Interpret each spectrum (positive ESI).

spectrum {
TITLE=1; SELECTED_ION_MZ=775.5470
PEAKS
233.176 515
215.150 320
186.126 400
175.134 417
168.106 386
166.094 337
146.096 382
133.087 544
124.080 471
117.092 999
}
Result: Fragments with one fitting formula: 117.092 C6H13O2+. Eluted at 581 s.

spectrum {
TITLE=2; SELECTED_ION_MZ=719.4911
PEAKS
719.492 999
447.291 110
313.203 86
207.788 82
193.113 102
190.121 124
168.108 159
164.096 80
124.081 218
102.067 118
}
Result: No annotation. Eluted at 601 s.

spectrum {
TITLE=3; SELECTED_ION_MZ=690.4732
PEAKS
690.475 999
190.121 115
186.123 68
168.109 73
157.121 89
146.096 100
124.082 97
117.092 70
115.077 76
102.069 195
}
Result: Fragments with one fitting formula: 115.077 C6H11O2+. Eluted at 588 s.

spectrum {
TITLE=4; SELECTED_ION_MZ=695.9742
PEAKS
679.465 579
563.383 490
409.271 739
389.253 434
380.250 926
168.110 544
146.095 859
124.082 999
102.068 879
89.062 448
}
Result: No confident match or formula. Eluted at 614 s.

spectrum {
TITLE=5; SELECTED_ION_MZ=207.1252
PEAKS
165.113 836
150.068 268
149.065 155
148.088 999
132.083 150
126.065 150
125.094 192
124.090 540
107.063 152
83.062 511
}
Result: Best ion formula, uncertain: C10H15N4O+. A better scan would help confirm this. Eluted at 631 s.

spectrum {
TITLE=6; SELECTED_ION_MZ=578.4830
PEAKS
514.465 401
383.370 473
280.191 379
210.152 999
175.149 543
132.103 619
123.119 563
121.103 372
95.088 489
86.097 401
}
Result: Losses from the precursor: CH2O2 + H2O to 514.465. Fragments with one fitting formula: 132.103 C6H14NO2+, 86.097 C5H12N+. Commonly read as 86.097 (leucine or isoleucine immonium), though other structures fit. Eluted at 556 s.

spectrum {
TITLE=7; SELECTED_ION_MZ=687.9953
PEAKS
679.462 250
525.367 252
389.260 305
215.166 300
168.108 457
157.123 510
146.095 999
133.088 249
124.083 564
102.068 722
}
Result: Fragments with one fitting formula: 157.123 C9H17O2+. Eluted at 589 s.

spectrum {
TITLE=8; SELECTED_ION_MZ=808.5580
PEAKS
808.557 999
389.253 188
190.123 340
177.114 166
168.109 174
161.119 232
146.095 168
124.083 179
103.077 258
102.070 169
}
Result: Unknown. Eluted at 574 s.

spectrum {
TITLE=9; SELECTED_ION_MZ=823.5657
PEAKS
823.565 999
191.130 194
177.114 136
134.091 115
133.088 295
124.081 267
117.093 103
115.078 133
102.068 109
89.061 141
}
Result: Fragments with one fitting formula: 89.061 C4H9O2+. Commonly read as 89.061 (polyethylene glycol unit), though other structures fit. Eluted at 555 s.

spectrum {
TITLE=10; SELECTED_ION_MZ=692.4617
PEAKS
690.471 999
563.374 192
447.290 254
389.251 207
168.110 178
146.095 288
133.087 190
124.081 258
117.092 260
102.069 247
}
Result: Fragments with one fitting formula: 117.092 C6H13O2+. Eluted at 597 s.

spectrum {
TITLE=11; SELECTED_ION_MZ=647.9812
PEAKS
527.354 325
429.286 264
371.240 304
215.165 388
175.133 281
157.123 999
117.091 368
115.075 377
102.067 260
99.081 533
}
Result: Fragments with one fitting formula: 157.123 C9H17O2+. Eluted at 580 s.

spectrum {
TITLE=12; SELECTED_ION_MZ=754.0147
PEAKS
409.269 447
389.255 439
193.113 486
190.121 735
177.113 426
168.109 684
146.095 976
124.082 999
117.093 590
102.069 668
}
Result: Unknown. Eluted at 574 s.

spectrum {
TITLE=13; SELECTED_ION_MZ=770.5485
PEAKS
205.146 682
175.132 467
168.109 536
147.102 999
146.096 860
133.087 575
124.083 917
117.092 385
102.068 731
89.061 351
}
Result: Fragments with one fitting formula: 117.092 C6H13O2+, 89.061 C4H9O2+. Commonly read as 89.061 (polyethylene glycol unit), though other structures fit. Eluted at 543 s.

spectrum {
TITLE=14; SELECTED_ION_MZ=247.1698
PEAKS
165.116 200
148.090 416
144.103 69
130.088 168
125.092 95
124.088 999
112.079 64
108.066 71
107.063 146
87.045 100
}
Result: Best ion formula, uncertain: C16H23O2+. Estimated probability 0.86. Eluted at 614 s.
Peaks: 87.045: C4H7O2+

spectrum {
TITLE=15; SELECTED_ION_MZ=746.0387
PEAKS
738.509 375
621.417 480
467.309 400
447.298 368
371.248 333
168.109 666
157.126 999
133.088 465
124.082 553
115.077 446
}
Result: Fragments with one fitting formula: 115.077 C6H11O2+. Eluted at 619 s.

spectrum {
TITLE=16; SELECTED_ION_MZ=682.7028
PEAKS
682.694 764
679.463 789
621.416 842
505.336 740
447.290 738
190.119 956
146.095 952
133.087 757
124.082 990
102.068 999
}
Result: No annotation. Eluted at 598 s.

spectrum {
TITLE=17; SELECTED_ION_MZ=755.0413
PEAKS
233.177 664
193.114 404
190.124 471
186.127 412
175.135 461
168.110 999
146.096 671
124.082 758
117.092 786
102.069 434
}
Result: Fragments with one fitting formula: 117.092 C6H13O2+. Eluted at 561 s.

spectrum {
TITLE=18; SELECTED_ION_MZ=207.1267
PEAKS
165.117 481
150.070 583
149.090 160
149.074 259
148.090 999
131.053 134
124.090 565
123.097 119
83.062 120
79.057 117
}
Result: Losses from the precursor: C2H2O to 165.117. Fragments with one fitting formula: 83.062 C4H7N2+. Eluted at 567 s.

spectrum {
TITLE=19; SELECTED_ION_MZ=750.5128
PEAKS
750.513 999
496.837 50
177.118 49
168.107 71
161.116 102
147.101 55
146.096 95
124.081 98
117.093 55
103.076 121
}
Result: Fragments with one fitting formula: 103.076 C5H11O2+. Eluted at 546 s.

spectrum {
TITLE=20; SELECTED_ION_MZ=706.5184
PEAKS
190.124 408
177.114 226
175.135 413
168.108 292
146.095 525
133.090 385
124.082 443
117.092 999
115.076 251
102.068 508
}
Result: Fragments with one fitting formula: 117.092 C6H13O2+. Eluted at 550 s.

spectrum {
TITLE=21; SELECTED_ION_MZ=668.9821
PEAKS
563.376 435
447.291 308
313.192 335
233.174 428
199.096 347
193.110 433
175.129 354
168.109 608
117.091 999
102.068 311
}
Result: Unassigned. Eluted at 592 s.

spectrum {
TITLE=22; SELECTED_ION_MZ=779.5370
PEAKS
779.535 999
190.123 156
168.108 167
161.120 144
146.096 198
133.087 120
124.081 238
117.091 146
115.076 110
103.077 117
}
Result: Fragments with one fitting formula: 115.076 C6H11O2+. Eluted at 559 s.

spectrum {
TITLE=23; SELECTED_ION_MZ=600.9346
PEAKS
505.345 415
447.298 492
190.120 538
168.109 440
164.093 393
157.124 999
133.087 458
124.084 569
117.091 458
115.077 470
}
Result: Fragments with one fitting formula: 157.124 C9H17O2+. Eluted at 550 s.

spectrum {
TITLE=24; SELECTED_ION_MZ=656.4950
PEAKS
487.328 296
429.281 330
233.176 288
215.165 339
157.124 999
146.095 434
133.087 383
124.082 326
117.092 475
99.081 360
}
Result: Fragments with one fitting formula: 157.124 C9H17O2+, 117.092 C6H13O2+. Eluted at 580 s.

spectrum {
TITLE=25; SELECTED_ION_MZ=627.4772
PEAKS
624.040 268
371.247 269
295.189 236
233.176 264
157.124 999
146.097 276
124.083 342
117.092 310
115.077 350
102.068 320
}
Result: Fragments with one fitting formula: 146.097 C10H12N+, 115.077 C6H11O2+. Eluted at 568 s.

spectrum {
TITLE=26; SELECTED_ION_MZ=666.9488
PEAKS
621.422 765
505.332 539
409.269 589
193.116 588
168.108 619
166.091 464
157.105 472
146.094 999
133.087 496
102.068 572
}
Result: Not annotated. Eluted at 586 s.

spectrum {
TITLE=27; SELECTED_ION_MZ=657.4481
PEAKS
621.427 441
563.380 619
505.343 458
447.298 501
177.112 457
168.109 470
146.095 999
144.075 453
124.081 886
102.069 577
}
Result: Losses from the precursor: 2 H2O to 621.427. Eluted at 589 s.

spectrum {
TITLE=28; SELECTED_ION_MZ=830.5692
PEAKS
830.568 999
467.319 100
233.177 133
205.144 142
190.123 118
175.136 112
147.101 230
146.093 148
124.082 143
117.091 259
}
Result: No annotation. Eluted at 571 s.

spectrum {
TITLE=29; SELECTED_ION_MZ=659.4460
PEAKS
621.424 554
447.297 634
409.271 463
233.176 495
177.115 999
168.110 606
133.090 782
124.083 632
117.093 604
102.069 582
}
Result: Fragments with one fitting formula: 117.093 C6H13O2+. Eluted at 609 s.

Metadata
Organism or sample type: Bacillus subtilis with Zea mays
Instrument: maXis
Study design: Bacillus subtilis and Bacillus pumilus were inoculated with maize seed coat in soil and agar, and the rhizosphere was extracted with 80% methanol. The design compares inoculated samples with an LB-only control and soil-and-agar background.
Preparation in this study: Rhizosphere extracted with 80% methanol; maXis QTOF, C18 column, positive mode, 5 µL injection.
Sample metadata: material: maize rhizosphere; treatment: Bacillus subtilis inoculation; method: C18 column, positive mode, maXis; extract: 80% methanol
Study: 2015 10 05 BacilliInteractions
